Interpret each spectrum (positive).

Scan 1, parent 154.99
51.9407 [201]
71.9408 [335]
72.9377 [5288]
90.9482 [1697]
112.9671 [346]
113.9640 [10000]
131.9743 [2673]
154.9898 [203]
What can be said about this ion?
Reads as inorganic or metal-containing ion. Estimated probability 0.80. RT = 387 s

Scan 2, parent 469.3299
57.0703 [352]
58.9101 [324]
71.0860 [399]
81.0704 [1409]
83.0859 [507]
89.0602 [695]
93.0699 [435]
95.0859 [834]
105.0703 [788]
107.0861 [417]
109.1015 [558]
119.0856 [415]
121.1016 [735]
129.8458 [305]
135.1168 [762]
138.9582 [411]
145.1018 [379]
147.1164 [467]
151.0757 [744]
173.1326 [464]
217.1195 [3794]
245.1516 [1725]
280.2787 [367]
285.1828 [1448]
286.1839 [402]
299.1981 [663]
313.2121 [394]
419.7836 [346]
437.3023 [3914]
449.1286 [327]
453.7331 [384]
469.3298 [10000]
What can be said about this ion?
Low-mass fragments fit 173.1326 C13H17+, 151.0757 C9H11O2+, 145.1018 C11H13+, 135.1168 C10H15+, 119.0856 C9H11+, 109.1015 C8H13+, 107.0861 C8H11+, 105.0703 C8H9+, 95.0859 C7H11+, 93.0699 C7H9+, 89.0602 C4H9O2+, 83.0859 C6H11+, 81.0704 C6H9+, 71.0860 C5H11+, 57.0703 C4H9+. RT = 388 s

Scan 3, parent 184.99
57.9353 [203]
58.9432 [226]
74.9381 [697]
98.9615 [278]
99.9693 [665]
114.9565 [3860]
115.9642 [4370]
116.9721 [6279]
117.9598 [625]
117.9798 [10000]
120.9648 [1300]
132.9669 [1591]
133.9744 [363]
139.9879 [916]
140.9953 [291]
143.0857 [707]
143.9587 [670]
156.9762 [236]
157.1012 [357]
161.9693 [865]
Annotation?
Reads as inorganic or metal-containing ion. Estimated probability 0.80. RT = 394 s

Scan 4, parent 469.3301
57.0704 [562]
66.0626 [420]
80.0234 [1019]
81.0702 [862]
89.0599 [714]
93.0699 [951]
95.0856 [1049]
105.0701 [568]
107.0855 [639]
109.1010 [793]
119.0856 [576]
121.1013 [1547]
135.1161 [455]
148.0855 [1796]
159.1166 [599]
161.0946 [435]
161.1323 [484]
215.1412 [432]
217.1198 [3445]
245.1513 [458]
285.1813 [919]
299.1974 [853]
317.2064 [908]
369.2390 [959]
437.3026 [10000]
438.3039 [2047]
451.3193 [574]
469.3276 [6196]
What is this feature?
Low-mass fragments fit 119.0856 C9H11+, 109.1010 C8H13+, 107.0855 C8H11+, 105.0701 C8H9+, 95.0856 C7H11+, 93.0699 C7H9+, 89.0599 C4H9O2+, 81.0702 C6H9+, 57.0704 C4H9+. RT = 392 s

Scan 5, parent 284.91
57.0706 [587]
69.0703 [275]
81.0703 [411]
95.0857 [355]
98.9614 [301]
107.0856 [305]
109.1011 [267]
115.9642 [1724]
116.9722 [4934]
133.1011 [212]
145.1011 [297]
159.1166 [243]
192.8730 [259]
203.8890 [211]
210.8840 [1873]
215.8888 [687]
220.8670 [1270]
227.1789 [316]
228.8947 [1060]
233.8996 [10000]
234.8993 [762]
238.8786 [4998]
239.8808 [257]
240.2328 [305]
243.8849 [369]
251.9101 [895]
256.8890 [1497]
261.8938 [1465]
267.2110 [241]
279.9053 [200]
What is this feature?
Reads as inorganic or metal-containing ion. Estimated probability 0.80. RT = 388 s

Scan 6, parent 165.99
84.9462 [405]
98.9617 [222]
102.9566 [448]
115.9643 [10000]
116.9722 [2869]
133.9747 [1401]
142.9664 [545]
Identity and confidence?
Reads as inorganic or metal-containing ion. Estimated probability 0.80. RT = 391 s

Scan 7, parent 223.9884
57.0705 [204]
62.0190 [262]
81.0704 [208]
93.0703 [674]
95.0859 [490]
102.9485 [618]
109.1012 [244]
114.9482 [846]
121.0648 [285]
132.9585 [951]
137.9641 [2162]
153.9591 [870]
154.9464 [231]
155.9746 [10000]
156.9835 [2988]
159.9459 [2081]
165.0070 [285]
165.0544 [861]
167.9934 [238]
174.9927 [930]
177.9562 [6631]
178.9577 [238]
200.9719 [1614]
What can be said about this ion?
Reads as inorganic or metal-containing ion. Estimated probability 0.80. RT = 389 s

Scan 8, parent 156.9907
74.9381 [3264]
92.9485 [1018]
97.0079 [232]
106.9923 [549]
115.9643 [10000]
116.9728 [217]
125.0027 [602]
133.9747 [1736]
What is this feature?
Reads as inorganic or metal-containing ion. Estimated probability 0.80. RT = 387 s

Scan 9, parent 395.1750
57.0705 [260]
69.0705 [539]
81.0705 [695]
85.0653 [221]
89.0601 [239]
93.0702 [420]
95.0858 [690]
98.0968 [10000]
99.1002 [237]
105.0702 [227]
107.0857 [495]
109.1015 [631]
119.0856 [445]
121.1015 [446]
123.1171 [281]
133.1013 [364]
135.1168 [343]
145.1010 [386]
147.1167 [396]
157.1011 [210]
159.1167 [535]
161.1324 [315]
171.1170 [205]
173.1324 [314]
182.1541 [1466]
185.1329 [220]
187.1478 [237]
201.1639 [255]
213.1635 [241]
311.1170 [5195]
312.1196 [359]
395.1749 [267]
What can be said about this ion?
Low-mass fragments fit 159.1167 C12H15+, 109.1015 C8H13+, 98.0968 C6H12N+, 95.0858 C7H11+, 81.0705 C6H9+, 69.0705 C5H9+. RT = 390 s

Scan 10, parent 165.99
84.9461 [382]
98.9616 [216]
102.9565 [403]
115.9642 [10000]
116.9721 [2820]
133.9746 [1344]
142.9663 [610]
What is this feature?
Reads as inorganic or metal-containing ion. Estimated probability 0.80. RT = 388 s

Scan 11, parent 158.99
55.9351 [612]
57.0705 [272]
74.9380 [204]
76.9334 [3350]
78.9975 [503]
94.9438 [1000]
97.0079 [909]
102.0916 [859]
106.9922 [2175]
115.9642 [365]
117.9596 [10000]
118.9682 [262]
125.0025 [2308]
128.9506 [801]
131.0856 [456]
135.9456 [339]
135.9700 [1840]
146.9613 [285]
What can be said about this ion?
Reads as inorganic or metal-containing ion. Estimated probability 0.80. RT = 390 s

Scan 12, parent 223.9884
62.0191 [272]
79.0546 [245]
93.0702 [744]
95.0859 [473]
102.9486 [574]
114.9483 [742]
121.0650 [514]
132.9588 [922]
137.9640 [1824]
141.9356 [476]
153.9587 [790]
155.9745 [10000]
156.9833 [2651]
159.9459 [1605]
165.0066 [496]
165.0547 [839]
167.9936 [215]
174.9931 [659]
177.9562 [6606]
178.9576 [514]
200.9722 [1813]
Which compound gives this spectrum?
Reads as inorganic or metal-containing ion. Estimated probability 0.80. RT = 394 s

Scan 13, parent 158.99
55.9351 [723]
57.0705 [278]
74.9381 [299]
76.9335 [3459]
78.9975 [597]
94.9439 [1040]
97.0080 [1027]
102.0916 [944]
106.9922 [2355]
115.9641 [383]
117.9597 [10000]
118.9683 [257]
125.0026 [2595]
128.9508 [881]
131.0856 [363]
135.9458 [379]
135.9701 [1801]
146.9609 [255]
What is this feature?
Reads as inorganic or metal-containing ion. Estimated probability 0.80. RT = 387 s

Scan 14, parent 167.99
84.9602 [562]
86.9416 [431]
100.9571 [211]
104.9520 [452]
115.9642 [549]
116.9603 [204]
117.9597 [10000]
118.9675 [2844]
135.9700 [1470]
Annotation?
Reads as inorganic or metal-containing ion. Estimated probability 0.80. RT = 388 s

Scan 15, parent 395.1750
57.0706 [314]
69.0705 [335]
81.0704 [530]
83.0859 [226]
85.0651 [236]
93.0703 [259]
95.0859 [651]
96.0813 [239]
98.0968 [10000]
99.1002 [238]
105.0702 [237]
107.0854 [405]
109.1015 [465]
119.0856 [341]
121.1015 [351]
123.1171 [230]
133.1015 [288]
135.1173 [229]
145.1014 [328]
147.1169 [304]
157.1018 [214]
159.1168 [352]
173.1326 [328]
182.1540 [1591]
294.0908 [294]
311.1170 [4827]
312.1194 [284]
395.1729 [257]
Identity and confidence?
Low-mass fragments fit 98.0968 C6H12N+, 95.0859 C7H11+, 81.0704 C6H9+. RT = 393 s

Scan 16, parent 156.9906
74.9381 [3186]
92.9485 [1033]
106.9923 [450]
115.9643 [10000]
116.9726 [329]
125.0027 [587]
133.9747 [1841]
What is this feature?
Reads as inorganic or metal-containing ion. Estimated probability 0.80. RT = 391 s

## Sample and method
Source: Euphorbiaceae
Instrument: Q-Exactive Plus
Study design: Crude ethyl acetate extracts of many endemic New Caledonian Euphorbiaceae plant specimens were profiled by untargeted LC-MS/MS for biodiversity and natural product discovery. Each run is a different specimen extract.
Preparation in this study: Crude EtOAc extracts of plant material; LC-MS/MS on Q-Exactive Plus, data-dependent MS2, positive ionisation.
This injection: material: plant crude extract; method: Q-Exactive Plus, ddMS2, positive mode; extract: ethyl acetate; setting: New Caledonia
Data set: New Caledonian Euphorbiaceae part2
